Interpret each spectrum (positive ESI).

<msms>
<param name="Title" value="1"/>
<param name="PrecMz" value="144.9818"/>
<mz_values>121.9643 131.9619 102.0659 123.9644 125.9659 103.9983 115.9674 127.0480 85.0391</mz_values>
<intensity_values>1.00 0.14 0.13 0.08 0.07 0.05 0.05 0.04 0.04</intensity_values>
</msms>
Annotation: Likely inorganic or metal-containing ion. Estimated probability 0.80. RT 8.5 min.

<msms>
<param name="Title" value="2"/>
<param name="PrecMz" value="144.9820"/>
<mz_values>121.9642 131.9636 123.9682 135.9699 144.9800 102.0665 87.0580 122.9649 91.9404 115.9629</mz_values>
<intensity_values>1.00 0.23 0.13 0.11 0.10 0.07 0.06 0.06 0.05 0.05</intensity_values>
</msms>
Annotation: Likely inorganic or metal-containing ion. Estimated probability 0.80. RT 8.7 min.

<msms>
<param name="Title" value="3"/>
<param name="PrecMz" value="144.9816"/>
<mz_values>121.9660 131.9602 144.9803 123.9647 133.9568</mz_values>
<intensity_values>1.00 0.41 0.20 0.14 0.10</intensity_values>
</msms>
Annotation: Likely inorganic or metal-containing ion. Estimated probability 0.80. RT 9.2 min.

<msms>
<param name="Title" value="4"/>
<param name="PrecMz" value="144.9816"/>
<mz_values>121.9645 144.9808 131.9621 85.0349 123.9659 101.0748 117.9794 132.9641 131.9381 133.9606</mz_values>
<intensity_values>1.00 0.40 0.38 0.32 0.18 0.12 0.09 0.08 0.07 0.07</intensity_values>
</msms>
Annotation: Likely inorganic or metal-containing ion. Estimated probability 0.80. RT 8.5 min.

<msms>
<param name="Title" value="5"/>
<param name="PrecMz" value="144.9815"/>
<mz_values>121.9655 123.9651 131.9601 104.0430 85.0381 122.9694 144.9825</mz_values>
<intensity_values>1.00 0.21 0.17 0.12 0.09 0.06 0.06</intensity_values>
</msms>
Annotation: Tentative composition C2H7ClO3P+. This scan alone may not settle the call. Much of the strong signal is not assigned to this ion. RT 8.9 min.

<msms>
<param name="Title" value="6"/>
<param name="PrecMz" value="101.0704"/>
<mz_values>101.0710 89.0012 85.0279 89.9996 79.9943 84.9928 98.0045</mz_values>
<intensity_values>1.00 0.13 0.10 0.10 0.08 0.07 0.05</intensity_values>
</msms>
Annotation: Tentative composition C4H9N2O+. This scan alone may not settle the call. RT 9.0 min.

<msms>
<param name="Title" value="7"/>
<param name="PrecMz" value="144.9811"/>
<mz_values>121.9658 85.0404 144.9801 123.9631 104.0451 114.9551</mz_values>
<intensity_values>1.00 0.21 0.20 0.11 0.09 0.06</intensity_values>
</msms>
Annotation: Tentative composition C2H7ClO3P+. This scan alone may not settle the call. Much of the strong signal is not assigned to this ion. RT 8.6 min.

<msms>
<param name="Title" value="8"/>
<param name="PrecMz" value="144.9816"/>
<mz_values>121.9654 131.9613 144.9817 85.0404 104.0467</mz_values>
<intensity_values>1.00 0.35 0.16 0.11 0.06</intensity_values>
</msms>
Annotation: Likely inorganic or metal-containing ion. Estimated probability 0.80. RT 9.2 min.

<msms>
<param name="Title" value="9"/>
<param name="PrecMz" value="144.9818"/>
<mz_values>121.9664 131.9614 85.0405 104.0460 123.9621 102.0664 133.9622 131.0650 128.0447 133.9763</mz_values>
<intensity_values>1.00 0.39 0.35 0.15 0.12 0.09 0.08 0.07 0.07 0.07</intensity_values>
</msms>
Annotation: Tentative composition C2H7ClO3P+. This scan alone may not settle the call. Much of the strong signal is not assigned to this ion. RT 8.4 min.

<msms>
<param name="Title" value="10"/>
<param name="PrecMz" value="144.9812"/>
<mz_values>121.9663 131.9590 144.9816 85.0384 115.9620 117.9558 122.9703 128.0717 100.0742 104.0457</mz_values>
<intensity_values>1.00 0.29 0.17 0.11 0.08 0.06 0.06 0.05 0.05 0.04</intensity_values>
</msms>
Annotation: Likely inorganic or metal-containing ion. Estimated probability 0.80. RT 8.4 min.

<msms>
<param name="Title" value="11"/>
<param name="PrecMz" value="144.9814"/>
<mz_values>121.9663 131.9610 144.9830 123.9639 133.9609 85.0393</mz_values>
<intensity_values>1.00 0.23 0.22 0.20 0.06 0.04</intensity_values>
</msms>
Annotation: Likely inorganic or metal-containing ion. Estimated probability 0.80. RT 9.3 min.

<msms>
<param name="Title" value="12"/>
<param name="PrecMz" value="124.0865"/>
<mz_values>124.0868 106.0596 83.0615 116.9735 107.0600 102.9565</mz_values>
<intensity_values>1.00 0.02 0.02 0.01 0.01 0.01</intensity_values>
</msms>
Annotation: The ion is C6H10N3+. RT 8.4 min.

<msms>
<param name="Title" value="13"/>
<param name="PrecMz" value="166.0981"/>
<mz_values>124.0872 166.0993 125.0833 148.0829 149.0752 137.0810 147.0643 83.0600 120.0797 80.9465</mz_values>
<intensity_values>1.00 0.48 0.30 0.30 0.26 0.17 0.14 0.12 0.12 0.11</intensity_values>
<ion>"C6H10N3+" "" "" "" "" "" "" "C4H7N2+" "" ""</ion>
</msms>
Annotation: Tentative composition C8H12N3O+. This scan alone may not settle the call. Estimated probability 0.90. RT 9.1 min.

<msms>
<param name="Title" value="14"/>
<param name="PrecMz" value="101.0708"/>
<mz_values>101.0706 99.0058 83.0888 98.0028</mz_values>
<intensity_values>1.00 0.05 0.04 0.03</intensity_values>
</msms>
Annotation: The ion is C4H9N2O+. This scan alone may not settle the call. RT 9.0 min.

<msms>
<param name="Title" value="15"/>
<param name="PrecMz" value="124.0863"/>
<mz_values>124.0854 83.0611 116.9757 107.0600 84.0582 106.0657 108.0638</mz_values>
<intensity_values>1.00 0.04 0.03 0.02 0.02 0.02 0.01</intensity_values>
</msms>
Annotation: The ion is C6H10N3+. This scan alone may not settle the call. RT 8.2 min.

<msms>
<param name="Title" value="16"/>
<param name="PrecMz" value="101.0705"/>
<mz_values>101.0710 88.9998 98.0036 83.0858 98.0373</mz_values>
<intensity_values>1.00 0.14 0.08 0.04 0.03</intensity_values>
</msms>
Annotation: Tentative composition C4H9N2O+. This scan alone may not settle the call. RT 8.9 min.

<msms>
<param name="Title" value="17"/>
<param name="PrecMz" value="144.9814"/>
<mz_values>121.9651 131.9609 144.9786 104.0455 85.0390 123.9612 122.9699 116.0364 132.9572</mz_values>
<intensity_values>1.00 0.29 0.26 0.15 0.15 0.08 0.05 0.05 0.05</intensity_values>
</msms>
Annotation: Likely inorganic or metal-containing ion. Estimated probability 0.80. RT 8.5 min.

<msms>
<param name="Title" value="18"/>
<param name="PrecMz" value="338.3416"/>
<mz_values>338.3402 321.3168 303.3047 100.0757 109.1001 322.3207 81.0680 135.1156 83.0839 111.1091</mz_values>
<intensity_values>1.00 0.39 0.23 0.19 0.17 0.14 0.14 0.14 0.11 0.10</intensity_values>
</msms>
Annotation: Probably FA 22:1 amide, C22H43NO, as [M+H]+. RT 7.7 min.

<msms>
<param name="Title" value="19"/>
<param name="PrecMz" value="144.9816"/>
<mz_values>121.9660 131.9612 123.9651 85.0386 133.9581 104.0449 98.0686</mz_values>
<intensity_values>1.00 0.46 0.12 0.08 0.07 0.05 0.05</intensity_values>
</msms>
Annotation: Likely inorganic or metal-containing ion. Estimated probability 0.80. RT 9.0 min.

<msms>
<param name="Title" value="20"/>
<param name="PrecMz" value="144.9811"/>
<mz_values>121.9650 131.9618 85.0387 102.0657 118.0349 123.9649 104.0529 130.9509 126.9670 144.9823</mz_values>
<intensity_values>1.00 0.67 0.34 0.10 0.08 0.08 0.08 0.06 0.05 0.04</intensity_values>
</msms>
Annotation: Likely inorganic or metal-containing ion. Estimated probability 0.80. RT 8.5 min.

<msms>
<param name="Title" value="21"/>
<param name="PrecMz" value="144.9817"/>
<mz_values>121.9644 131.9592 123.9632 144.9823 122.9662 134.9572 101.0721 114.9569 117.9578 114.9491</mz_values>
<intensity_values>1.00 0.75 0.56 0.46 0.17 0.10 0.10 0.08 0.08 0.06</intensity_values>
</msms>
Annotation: Likely inorganic or metal-containing ion. Estimated probability 0.80. RT 8.7 min.

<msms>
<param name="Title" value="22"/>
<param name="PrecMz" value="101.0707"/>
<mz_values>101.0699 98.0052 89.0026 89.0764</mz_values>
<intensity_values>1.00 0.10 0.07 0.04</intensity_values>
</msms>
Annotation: Tentative composition C4H9N2O+. RT 9.0 min.

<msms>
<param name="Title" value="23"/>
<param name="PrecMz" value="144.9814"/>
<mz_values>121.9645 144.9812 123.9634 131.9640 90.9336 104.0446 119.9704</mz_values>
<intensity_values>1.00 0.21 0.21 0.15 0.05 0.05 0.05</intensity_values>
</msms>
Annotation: Likely inorganic or metal-containing ion. Estimated probability 0.80. RT 9.0 min.

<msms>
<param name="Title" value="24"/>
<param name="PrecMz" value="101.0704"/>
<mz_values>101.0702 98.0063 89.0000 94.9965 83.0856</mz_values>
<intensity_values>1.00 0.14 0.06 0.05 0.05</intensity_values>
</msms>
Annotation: Tentative composition C4H9N2O+. This scan alone may not settle the call. RT 9.0 min.

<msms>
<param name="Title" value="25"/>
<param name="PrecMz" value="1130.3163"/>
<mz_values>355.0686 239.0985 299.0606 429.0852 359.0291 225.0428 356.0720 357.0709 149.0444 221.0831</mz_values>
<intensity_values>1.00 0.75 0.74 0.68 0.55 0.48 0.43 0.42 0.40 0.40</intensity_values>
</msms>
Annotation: Likely siloxane background ion. Estimated probability 0.95. RT 8.7 min.

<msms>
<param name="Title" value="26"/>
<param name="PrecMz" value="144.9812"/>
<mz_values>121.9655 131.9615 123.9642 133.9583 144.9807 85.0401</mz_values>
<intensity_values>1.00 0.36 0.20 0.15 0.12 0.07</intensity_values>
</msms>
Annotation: Likely inorganic or metal-containing ion. Estimated probability 0.80. RT 9.0 min.

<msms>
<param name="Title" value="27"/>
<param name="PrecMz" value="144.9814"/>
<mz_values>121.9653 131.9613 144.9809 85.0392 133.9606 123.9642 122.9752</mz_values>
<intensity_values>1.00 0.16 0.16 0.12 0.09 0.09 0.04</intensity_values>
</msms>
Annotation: Likely inorganic or metal-containing ion. Estimated probability 0.80. RT 9.1 min.

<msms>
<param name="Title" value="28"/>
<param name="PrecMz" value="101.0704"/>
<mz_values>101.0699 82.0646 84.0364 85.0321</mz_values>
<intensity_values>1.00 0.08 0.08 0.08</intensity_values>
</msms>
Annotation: Tentative composition C4H9N2O+. This scan alone may not settle the call. RT 9.0 min.

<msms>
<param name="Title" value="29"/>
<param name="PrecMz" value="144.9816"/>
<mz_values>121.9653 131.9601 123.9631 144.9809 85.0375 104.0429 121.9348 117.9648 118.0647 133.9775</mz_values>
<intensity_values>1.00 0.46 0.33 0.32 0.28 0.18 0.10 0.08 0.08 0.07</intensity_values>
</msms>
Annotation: Likely inorganic or metal-containing ion. Estimated probability 0.80. RT 8.5 min.

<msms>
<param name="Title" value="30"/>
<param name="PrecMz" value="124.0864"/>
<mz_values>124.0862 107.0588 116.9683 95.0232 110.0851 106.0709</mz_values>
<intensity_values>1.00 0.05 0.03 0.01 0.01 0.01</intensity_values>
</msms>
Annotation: C6H10N3+; most likely C6H9N3 as [M+H]+. No structure assigned. RT 8.0 min.

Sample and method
Organism listed for the study: Homo sapiens
Instrument: maXis
Material: culture supernatant
Extract: SPE, 100% methanol elution
Strain: Peptoniphilus sp. BV3AC2
Medium: tryptic soy broth
Setting: anaerobic
Method: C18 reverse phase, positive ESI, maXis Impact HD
Project: HMP cultures full set
Tags: bacteria, cultures, gut
